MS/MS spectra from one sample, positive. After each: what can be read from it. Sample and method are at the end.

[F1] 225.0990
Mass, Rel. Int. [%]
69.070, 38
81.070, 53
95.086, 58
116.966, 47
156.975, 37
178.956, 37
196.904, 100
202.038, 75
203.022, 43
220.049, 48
Low-mass fragments fit 95.086 C7H11+, 81.070 C6H9+, 69.070 C5H9+. No formula scored well. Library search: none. It comes off at 69 s.

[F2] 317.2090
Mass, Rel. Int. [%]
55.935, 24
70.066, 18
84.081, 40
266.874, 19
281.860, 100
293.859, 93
Low-mass fragments fit 84.081 C5H10N+, 70.066 C4H8N+. No formula scored well. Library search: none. It comes off at 69 s.

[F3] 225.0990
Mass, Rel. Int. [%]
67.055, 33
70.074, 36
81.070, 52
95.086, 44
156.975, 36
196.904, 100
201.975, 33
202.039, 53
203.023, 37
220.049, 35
Low-mass fragments fit 95.086 C7H11+, 81.070 C6H9+, 67.055 C5H7+. No formula scored well. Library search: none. It comes off at 70 s.

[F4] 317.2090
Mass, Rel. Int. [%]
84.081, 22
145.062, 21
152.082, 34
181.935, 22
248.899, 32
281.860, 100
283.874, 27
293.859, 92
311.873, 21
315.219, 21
Low-mass fragments fit 84.081 C5H10N+. No formula scored well. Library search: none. It comes off at 71 s.

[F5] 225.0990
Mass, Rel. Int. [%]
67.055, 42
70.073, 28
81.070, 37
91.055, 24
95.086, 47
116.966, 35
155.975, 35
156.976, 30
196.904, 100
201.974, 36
Low-mass fragments fit 95.086 C7H11+, 91.055 C7H7+, 81.070 C6H9+, 67.055 C5H7+. No formula scored well. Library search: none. It comes off at 72 s.

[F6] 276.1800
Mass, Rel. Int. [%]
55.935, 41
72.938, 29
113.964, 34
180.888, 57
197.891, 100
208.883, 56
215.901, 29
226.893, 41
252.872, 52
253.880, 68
Likely inorganic or metal-containing ion. (p = 0.80). It comes off at 72 s.

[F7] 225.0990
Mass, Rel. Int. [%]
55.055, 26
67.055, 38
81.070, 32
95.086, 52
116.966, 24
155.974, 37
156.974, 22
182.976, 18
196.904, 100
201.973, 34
Low-mass fragments fit 95.086 C7H11+, 81.070 C6H9+, 67.055 C5H7+, 55.055 C4H7+. No formula scored well. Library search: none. It comes off at 73 s.

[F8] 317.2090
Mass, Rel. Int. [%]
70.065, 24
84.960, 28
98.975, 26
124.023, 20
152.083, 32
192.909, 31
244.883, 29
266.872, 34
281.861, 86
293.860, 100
Low-mass fragments fit 70.065 C4H8N+. No formula scored well. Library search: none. It comes off at 73 s.

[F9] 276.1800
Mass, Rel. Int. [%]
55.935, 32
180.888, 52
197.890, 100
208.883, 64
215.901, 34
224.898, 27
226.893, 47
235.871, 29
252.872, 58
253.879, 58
Likely inorganic or metal-containing ion. (p = 0.80). It comes off at 74 s.

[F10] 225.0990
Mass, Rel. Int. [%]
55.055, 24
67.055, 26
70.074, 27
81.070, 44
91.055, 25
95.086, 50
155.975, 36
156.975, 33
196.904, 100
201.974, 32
Low-mass fragments fit 95.086 C7H11+, 91.055 C7H7+, 81.070 C6H9+, 67.055 C5H7+, 55.055 C4H7+. No formula scored well. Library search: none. It comes off at 74 s.

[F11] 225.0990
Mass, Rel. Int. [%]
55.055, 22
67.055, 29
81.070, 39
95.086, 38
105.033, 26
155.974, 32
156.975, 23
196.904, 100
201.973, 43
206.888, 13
Low-mass fragments fit 95.086 C7H11+, 81.070 C6H9+, 67.055 C5H7+, 55.055 C4H7+. No formula scored well. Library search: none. It comes off at 75 s.

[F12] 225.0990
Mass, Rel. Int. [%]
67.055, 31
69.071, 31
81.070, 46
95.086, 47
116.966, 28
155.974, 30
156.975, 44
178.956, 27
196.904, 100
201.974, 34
Low-mass fragments fit 95.086 C7H11+, 81.070 C6H9+, 69.071 C5H9+, 67.055 C5H7+. No formula scored well. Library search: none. It comes off at 76 s.

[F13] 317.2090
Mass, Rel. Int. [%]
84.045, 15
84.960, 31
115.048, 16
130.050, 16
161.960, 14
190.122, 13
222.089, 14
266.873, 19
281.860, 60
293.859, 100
Low-mass fragments fit 130.050 C5H8NO3+, 84.045 C4H6NO+. No formula scored well. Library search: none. It comes off at 77 s.

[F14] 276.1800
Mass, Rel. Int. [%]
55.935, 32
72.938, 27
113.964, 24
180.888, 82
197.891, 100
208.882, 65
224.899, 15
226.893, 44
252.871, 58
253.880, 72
Likely inorganic or metal-containing ion. (p = 0.80). It comes off at 77 s.

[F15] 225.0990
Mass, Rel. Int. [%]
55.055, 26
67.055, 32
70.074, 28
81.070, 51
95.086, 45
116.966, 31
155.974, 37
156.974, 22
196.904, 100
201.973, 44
Low-mass fragments fit 95.086 C7H11+, 81.070 C6H9+, 67.055 C5H7+, 55.055 C4H7+. No formula scored well. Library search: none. It comes off at 78 s.

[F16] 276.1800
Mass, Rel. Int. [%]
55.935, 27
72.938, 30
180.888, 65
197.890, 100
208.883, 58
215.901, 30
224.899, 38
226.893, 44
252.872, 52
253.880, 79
Likely inorganic or metal-containing ion. (p = 0.80). It comes off at 78 s.

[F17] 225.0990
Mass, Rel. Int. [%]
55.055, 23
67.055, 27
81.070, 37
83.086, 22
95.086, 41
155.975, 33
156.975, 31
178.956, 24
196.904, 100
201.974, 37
Low-mass fragments fit 95.086 C7H11+, 83.086 C6H11+, 81.070 C6H9+, 67.055 C5H7+, 55.055 C4H7+. No formula scored well. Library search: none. It comes off at 79 s.

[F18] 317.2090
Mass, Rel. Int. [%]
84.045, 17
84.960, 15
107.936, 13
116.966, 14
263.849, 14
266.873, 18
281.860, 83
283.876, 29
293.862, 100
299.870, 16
Low-mass fragments fit 84.045 C4H6NO+. No formula scored well. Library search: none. It comes off at 79 s.

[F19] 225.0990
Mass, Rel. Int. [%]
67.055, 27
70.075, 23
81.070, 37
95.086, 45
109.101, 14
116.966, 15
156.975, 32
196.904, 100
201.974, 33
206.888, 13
Low-mass fragments fit 109.101 C8H13+, 95.086 C7H11+, 81.070 C6H9+, 67.055 C5H7+. No formula scored well. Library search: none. It comes off at 80 s.

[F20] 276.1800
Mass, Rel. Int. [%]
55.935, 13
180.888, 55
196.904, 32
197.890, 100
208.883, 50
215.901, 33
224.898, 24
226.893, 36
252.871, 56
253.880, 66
Likely inorganic or metal-containing ion. (p = 0.80). It comes off at 81 s.

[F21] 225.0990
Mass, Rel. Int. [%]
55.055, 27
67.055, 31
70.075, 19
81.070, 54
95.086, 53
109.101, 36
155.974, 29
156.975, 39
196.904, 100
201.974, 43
Low-mass fragments fit 109.101 C8H13+, 95.086 C7H11+, 81.070 C6H9+, 67.055 C5H7+, 55.055 C4H7+. No formula scored well. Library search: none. It comes off at 81 s.

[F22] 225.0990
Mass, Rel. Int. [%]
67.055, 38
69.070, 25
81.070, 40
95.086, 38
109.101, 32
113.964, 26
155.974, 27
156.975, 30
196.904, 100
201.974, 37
Low-mass fragments fit 109.101 C8H13+, 95.086 C7H11+, 81.070 C6H9+, 69.070 C5H9+, 67.055 C5H7+. No formula scored well. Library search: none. It comes off at 83 s.

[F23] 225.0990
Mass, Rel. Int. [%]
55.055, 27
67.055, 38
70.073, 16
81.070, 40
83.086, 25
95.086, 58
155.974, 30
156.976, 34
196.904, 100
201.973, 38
Low-mass fragments fit 95.086 C7H11+, 83.086 C6H11+, 81.070 C6H9+, 67.055 C5H7+, 55.055 C4H7+. No formula scored well. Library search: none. It comes off at 84 s.

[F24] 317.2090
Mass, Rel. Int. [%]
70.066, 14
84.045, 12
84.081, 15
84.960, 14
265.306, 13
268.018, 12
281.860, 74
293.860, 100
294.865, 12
Low-mass fragments fit 84.081 C5H10N+, 84.045 C4H6NO+, 70.066 C4H8N+. No formula scored well. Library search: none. It comes off at 84 s.

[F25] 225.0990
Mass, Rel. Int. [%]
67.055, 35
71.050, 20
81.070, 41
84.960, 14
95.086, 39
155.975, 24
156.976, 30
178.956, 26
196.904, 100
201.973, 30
Low-mass fragments fit 95.086 C7H11+, 81.070 C6H9+, 67.055 C5H7+. No formula scored well. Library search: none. It comes off at 85 s.

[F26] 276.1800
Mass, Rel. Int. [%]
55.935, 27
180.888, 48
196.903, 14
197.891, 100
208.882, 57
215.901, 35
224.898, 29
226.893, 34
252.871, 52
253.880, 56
Likely inorganic or metal-containing ion. (p = 0.80). It comes off at 86 s.

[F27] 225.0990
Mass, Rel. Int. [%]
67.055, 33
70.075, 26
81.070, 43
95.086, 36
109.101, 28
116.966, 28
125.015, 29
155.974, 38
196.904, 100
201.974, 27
Low-mass fragments fit 109.101 C8H13+, 95.086 C7H11+, 81.070 C6H9+, 67.055 C5H7+. No formula scored well. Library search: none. It comes off at 86 s.

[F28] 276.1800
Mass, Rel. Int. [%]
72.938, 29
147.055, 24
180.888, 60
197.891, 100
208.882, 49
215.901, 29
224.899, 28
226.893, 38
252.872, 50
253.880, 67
Likely inorganic or metal-containing ion. (p = 0.80). It comes off at 87 s.

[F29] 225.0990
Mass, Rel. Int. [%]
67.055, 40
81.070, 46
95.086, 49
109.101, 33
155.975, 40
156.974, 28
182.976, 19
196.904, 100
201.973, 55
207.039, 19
Low-mass fragments fit 109.101 C8H13+, 95.086 C7H11+, 81.070 C6H9+, 67.055 C5H7+. No formula scored well. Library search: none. It comes off at 87 s.

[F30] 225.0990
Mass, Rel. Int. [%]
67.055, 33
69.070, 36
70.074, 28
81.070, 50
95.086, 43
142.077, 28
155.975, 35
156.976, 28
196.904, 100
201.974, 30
Low-mass fragments fit 95.086 C7H11+, 81.070 C6H9+, 69.070 C5H9+, 67.055 C5H7+. No formula scored well. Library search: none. It comes off at 89 s.

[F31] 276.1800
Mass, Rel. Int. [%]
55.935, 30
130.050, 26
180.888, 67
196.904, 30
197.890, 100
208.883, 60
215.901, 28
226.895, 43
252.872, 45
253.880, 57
Likely inorganic or metal-containing ion. (p = 0.80). It comes off at 89 s.

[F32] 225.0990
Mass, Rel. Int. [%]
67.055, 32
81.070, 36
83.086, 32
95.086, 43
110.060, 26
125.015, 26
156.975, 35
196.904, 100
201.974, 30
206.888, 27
Low-mass fragments fit 95.086 C7H11+, 83.086 C6H11+, 81.070 C6H9+, 67.055 C5H7+. No formula scored well. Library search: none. It comes off at 90 s.

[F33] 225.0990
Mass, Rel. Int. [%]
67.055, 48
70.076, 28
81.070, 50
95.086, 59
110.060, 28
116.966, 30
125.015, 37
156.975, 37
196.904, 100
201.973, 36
Low-mass fragments fit 95.086 C7H11+, 81.070 C6H9+, 67.055 C5H7+. No formula scored well. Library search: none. It comes off at 91 s.

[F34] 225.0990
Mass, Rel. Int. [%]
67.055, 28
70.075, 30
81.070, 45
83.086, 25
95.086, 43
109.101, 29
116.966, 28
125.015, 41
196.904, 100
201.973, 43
Low-mass fragments fit 109.101 C8H13+, 95.086 C7H11+, 83.086 C6H11+, 81.070 C6H9+, 67.055 C5H7+. No formula scored well. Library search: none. It comes off at 92 s.

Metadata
Species: Papio
Acquired on: Q Exactive
Preparation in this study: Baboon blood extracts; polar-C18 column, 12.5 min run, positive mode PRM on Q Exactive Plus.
Material: blood
Method: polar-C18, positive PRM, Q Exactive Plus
Study: Massive UTEP BB Pos PRM 04192019
